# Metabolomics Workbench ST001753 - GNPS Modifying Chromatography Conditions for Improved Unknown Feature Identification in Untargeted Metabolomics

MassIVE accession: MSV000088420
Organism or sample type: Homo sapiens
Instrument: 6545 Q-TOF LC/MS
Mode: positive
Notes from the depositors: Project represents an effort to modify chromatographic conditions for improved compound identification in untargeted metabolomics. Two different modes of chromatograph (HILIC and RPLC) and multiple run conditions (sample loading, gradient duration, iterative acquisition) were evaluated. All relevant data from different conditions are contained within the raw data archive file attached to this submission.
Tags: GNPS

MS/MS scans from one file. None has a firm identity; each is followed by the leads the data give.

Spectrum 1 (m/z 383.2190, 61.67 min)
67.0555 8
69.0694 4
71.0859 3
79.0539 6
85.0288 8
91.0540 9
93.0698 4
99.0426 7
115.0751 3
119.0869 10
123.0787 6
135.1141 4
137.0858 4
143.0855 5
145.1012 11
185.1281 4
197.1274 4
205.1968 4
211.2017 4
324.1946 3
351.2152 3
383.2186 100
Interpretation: Best ion formula, uncertain: C22H32NaO4+. (p = 0.86).
Candidates for C22H32O4 [M+Na]+, with the chance of each: Iloprost, CC#CCC(C)C(O)C=CC1C(O)CC2CC(=CCCCC(=O)O)CC21 (0.20); other (0.80)
Peaks: m/z 69.0694 C5H9+; m/z 71.0859 C5H11+; m/z 79.0539 C6H7+; m/z 85.0288 C4H5O2+; m/z 91.0540 C7H7+; m/z 93.0698 C7H9+; m/z 115.0751 C6H11O2+; m/z 123.0787 C6H12NaO+; m/z 143.0855 C11H11+; m/z 145.1012 C11H13+; m/z 383.2186 precursor

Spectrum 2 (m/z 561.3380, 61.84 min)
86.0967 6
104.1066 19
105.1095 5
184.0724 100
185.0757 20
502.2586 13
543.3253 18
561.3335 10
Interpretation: Small ions: 104.1066 C5H14NO+, 86.0967 C5H12N+. Possible markers: 104.1066 (choline). Formula: undetermined. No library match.

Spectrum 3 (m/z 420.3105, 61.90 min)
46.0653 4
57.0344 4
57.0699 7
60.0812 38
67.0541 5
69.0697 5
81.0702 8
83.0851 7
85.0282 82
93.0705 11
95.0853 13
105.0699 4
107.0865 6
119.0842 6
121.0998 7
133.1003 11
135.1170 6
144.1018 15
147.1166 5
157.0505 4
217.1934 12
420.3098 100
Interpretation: Tentatively the lipid CAR 18:4 (C25H41NO4, [M+H]+). (p = 0.52).
Peaks: m/z 46.0653 C2H8N+; m/z 57.0699 C4H9+; m/z 60.0812 C3H10N+; m/z 67.0541 C5H7+; m/z 69.0697 C5H9+; m/z 81.0702 C6H9+; m/z 83.0851 C6H11+; m/z 85.0282 C4H5O2+; m/z 93.0705 C7H9+; m/z 95.0853 C7H11+; m/z 105.0699 C8H9+; m/z 133.1003 C10H13+; m/z 135.1170 C10H15+; m/z 144.1018 C7H14NO2+; m/z 147.1166 C11H15+; m/z 420.3098 precursor

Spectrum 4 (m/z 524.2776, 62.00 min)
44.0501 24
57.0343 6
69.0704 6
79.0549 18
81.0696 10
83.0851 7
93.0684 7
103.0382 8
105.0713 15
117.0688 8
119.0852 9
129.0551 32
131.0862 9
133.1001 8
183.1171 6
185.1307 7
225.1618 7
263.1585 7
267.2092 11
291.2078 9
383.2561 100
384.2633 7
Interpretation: Small ions: 119.0852 C9H11+, 103.0382 C4H7O3+, 83.0851 C6H11+, 81.0696 C6H9+, 69.0704 C5H9+. Formula: undetermined. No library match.

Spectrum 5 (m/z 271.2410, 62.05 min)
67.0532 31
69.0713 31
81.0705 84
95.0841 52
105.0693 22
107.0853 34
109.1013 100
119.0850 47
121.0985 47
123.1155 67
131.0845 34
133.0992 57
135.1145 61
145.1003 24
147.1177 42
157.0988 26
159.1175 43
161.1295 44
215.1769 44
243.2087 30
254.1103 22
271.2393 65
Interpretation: Neutral losses: C2H4 to 243.2087. Small ions: 145.1003 C11H13+, 119.0850 C9H11+, 109.1013 C8H13+, 107.0853 C8H11+, 105.0693 C8H9+. Formula: undetermined. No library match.

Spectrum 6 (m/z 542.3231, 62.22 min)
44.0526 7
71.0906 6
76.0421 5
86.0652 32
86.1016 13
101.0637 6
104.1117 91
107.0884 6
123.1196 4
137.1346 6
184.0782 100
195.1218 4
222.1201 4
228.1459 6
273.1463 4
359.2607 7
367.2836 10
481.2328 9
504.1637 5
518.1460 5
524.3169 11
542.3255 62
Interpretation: Ion formula C28H49NO7P+; adduct and structure open. Some main peaks are unassigned, so the spectrum may be mixed.

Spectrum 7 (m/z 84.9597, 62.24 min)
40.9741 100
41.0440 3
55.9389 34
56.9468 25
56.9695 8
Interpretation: Likely inorganic or metal-containing ion. (p = 0.80)

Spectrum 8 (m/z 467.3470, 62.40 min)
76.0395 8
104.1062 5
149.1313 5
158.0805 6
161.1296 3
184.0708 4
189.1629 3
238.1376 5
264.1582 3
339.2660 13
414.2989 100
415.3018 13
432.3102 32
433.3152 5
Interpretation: [M+NH4]+ of C26H43NO5; probably Glycoursodeoxycholic acid, CC(CCC(=O)NCC(=O)O)C1CCC2C3C(O)CC4CC(O)CCC4(C)C3CCC12C or a near isomer. Class: Steroids and steroid derivatives. (p = 0.80).
Peaks: m/z 76.0395 C2H6NO2+; m/z 104.1062 C5H14NO+; m/z 149.1313 C11H17+; m/z 158.0805 C7H12NO3+; m/z 414.2989 C26H40NO3+ (2 H2O + NH3 lost); m/z 432.3102 C26H42NO4+ (H2O + NH3 lost)

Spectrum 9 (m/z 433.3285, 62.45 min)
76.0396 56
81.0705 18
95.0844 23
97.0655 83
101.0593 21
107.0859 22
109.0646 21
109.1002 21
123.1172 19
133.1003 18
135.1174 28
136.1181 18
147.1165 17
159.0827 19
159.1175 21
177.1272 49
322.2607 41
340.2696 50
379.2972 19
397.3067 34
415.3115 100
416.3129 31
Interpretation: Neutral losses: 2 H2O to 397.3067, 3 H2O to 379.2972. Small ions: 147.1165 C11H15+, 133.1003 C10H13+, 109.0646 C7H9O+, 107.0859 C8H11+, 101.0593 C5H9O2+, 76.0396 C2H6NO2+. Formula: undetermined. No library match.

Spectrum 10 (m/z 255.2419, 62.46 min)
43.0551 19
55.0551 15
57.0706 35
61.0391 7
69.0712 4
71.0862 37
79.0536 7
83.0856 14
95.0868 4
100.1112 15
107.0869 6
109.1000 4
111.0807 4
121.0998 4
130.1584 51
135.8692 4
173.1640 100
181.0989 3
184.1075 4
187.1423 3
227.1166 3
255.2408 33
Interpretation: [M+H]+ of C15H30N2O, probably 1-cyclohexyl-3-octylurea, CCCCCCCCNC(=O)NC1CCCCC1. Class: Organic carbonic acids and derivatives. (p = 0.75).
Candidates for C15H30N2O [M+H]+, with the chance of each: 1-cyclohexyl-3-octylurea, CCCCCCCCNC(=O)NC1CCCCC1 (0.75); other (0.25)
Peaks: m/z 43.0551 C3H7+; m/z 55.0551 C4H7+; m/z 57.0706 C4H9+; m/z 71.0862 C5H11+; m/z 79.0536 C6H7+; m/z 83.0856 C6H11+; m/z 100.1112 C6H14N+; m/z 109.1000 C8H13+; m/z 130.1584 C8H20N+; m/z 173.1640 C9H21N2O+ (C6H10 lost); m/z 255.2408 precursor

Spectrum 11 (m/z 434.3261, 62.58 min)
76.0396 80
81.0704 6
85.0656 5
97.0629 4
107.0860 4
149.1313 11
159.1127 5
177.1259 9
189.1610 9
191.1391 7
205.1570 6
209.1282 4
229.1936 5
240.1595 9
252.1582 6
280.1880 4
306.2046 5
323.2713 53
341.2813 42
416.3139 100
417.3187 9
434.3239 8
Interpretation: [M+H]+ of C26H43NO4, probably Glycolithocholic acid, CC(CCC(=O)NCC(=O)O)C1CCC2C3CCC4CC(O)CCC4(C)C3CCC12C. Class: Steroids and steroid derivatives. (p = 0.81).
Candidates for C26H43NO4 [M+H]+, with the chance of each: Glycolithocholic acid, CC(CCC(=O)NCC(=O)O)C1CCC2C3CCC4CC(O)CCC4(C)C3CCC12C (0.81); other (0.19)
Peaks: m/z 76.0396 C2H6NO2+; m/z 81.0704 C6H9+; m/z 107.0860 C8H11+; m/z 149.1313 C11H17+; m/z 229.1936 C17H25+; m/z 240.1595 C13H22NO3+; m/z 252.1582 C14H22NO3+; m/z 306.2046 C18H28NO3+; m/z 323.2713 C24H35+; m/z 416.3139 C26H42NO3+ (H2O lost); m/z 434.3239 precursor

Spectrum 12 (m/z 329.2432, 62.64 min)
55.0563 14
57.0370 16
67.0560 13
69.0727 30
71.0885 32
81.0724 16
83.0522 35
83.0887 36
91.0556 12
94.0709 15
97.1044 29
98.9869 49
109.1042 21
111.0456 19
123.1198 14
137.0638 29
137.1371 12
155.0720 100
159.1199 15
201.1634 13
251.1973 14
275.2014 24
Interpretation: Best ion formula, uncertain: C17H33N2O4+. Some main peaks are unassigned, so the spectrum may be mixed.

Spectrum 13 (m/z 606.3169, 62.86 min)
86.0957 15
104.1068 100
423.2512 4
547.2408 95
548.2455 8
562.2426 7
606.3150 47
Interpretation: Likely the lipid PC 22:5 (C30H50NO8P, [M+Na]+). This ion alone may not settle the call. (p = 0.83).
Peaks: m/z 86.0957 C5H12N+; m/z 104.1068 C5H14NO+; m/z 547.2408 C27H41NaO8P+ (C3H9N lost); m/z 606.3150 precursor

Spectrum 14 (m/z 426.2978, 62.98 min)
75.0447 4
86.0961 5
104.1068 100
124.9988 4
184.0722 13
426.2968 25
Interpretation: Tentatively the lipid LPC O-12:0 (C20H44NO6P, [M+H]+). (p = 0.64).
Peaks: m/z 75.0447 C3H7O2+; m/z 86.0961 C5H12N+; m/z 104.1068 C5H14NO+; m/z 184.0722 C5H15NO4P+; m/z 426.2968 precursor

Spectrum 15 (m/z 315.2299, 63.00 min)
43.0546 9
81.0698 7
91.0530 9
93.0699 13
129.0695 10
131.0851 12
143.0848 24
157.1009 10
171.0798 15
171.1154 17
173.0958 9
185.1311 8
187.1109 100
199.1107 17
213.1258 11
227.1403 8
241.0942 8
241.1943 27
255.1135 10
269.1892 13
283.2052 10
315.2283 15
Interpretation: Small ions: 157.1009 C12H13+, 143.0848 C11H11+, 131.0851 C10H11+, 129.0695 C10H9+, 93.0699 C7H9+, 81.0698 C6H9+, 43.0546 C3H7+. Formula: undetermined. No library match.

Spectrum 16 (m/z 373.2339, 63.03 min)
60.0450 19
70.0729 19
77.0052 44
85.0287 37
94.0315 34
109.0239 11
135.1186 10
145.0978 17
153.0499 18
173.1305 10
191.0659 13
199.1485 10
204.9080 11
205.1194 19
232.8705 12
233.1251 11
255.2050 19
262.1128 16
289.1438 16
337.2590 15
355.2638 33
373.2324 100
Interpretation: Best ion formula, uncertain: C21H34NaO4+. Some main peaks are unassigned, so the spectrum may be mixed.

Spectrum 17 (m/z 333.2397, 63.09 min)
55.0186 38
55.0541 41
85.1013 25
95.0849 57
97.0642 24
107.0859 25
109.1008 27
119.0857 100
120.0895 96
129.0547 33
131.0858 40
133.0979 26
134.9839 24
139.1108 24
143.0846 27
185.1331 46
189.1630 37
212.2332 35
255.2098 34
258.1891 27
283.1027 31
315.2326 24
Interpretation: Small ions: 143.0846 C11H11+, 131.0858 C10H11+, 129.0547 C6H9O3+, 119.0857 C9H11+, 109.1008 C8H13+, 107.0859 C8H11+, 95.0849 C7H11+, 85.1013 C6H13+, 55.0541 C4H7+. Formula: undetermined. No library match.

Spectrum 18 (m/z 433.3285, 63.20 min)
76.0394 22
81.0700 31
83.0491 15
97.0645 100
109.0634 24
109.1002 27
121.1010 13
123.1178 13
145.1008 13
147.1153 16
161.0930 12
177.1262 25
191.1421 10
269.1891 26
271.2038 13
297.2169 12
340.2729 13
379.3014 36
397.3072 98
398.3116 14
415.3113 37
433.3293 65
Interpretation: Neutral losses: 2 H2O to 397.3072. Small ions: 145.1008 C11H13+, 121.1010 C9H13+, 97.0645 C6H9O+, 83.0491 C5H7O+, 81.0700 C6H9+, 76.0394 C2H6NO2+. Formula: undetermined. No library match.

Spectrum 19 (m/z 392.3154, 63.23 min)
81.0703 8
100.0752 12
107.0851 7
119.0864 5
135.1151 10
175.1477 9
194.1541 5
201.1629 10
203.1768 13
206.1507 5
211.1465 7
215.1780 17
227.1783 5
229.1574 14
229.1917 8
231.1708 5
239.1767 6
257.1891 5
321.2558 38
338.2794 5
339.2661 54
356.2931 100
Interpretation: Tentatively CC(CCC(N)=O)C1CCC2C3CCC4CC(O)CCC4(C)C3CC(O)C12C or a related isomer (C24H41NO3, [M+H]+). Class: Steroids and steroid derivatives. (p = 0.52).
Candidates for C24H41NO3 [M+H]+, with the chance of each: CC(CCC(N)=O)C1CCC2C3CCC4CC(O)CCC4(C)C3CC(O)C12C (0.38); CC(CCC(N)=O)C1CCC2C3C(O)CC4CC(O)CCC4(C)C3CCC12C (0.11); other (0.51)
Peaks: m/z 81.0703 C6H9+; m/z 100.0752 C5H10NO+; m/z 107.0851 C8H11+; m/z 175.1477 C13H19+; m/z 194.1541 C12H20NO+; m/z 201.1629 C15H21+; m/z 215.1780 C16H23+; m/z 321.2558 C24H33+ (H9NO3 lost); m/z 339.2661 C24H35O+ (2 H2O + NH3 lost); m/z 356.2931 C24H38NO+ (2 H2O lost)

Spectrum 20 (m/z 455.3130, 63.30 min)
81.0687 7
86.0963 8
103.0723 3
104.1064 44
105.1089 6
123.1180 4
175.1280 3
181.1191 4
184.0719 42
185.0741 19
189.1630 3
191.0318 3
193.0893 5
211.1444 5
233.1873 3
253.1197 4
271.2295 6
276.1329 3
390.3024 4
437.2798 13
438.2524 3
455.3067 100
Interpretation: Small ions: 104.1064 C5H14NO+, 86.0963 C5H12N+. Possible markers: 104.1064 (choline). Formula: undetermined. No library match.

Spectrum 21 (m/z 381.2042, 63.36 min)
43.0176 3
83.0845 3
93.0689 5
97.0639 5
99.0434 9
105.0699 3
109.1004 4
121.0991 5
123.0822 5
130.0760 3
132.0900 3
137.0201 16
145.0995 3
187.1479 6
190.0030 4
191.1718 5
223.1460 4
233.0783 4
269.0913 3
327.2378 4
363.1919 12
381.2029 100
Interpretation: Small ions: 109.1004 C8H13+, 105.0699 C8H9+, 43.0176 C2H3O+. Formula: undetermined. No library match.

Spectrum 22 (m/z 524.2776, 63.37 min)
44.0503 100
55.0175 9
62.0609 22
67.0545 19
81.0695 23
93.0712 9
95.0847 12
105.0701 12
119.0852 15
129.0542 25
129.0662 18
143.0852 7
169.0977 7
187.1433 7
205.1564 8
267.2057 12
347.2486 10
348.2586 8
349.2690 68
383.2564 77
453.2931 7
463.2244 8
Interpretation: Small ions: 143.0852 C11H11+, 129.0542 C6H9O3+, 119.0852 C9H11+, 105.0701 C8H9+, 95.0847 C7H11+, 81.0695 C6H9+, 67.0545 C5H7+, 55.0175 C3H3O+. Formula: undetermined. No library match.
